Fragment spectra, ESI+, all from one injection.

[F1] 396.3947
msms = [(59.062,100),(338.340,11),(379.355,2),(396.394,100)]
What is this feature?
Ion formula probably C24H50N3O+. This ion alone may not settle the call. It comes off at 272 s.

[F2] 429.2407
msms = [(59.062,1),(137.094,1),(165.091,15,"C10H13O2+"),(205.127,2),(383.328,1),(411.341,1),(412.312,1),(429.241,100,"C24H38KO4+ (precursor)")]
Annotation?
C24H38KO4+; most likely C24H38O4 as [M+K]+. No structure assigned. This ion alone may not settle the call. Confidence 0.72. It comes off at 295 s.

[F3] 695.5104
msms = [(71.062,1),(74.097,1),(86.094,1),(146.981,1),(512.446,11),(580.535,23),(636.440,19,"C34H64NNaO6P+ (C3H9N lost)"),(695.511,100,"C37H73N2NaO6P+ (precursor)")]
Best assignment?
Ion formula C37H73N2NaO6P+; adduct and structure open. Likely class: Sphingolipids. Confidence 0.98. It comes off at 273 s.

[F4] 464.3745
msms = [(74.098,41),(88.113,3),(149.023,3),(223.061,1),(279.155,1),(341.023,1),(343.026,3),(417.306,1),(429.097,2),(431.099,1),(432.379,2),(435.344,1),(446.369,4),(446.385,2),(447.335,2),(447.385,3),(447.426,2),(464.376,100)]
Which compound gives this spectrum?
Ion formula probably C28H50NO4+. This scan alone may not settle the call. It comes off at 301 s.

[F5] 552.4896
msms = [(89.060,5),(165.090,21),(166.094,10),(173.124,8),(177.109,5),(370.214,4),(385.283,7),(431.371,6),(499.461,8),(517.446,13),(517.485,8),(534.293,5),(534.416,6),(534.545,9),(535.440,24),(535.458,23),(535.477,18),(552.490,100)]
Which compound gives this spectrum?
Low-mass fragments fit 89.060 C4H9O2+. Commonly read as 89.060 (polyethylene glycol unit), though other structures fit. It comes off at 267 s.

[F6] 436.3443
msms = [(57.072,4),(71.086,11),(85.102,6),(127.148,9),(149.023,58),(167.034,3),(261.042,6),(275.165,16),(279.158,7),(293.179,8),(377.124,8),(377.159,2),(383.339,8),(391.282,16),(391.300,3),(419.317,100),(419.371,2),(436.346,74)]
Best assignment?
Neutral losses: NH3 to 419.317. Low-mass fragments fit 127.148 C9H19+, 85.102 C6H13+, 71.086 C5H11+. It comes off at 296 s.

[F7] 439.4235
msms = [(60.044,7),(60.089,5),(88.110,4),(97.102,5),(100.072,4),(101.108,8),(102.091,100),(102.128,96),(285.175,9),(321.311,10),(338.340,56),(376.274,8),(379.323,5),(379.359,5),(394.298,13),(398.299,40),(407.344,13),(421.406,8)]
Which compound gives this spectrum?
Low-mass fragments fit 102.128 C6H16N+, 101.108 C5H13N2+, 97.102 C7H13+, 60.044 C2H6NO+. Formula candidates: C27H55N2O2+ (50% of fragment height). It comes off at 272 s.

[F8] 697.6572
msms = [(359.177,2),(360.323,100,"C22H43NNaO+"),(697.656,14,"C44H86N2NaO2+ (precursor)")]
Which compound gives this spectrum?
Ion formula probably C44H86N2NaO2+. This scan alone may not settle the call. Confidence 0.85. It comes off at 273 s.

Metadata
Organism or sample type: Homo sapiens
Run details: method: reversed-phase LC-MS positive mode QTOF; material: plasma; neuropathy: present; clinical group: diabetic
Dataset: Metabolomics Workbench ST000743 - GNPS - Metabolomics of bariatric weight loss
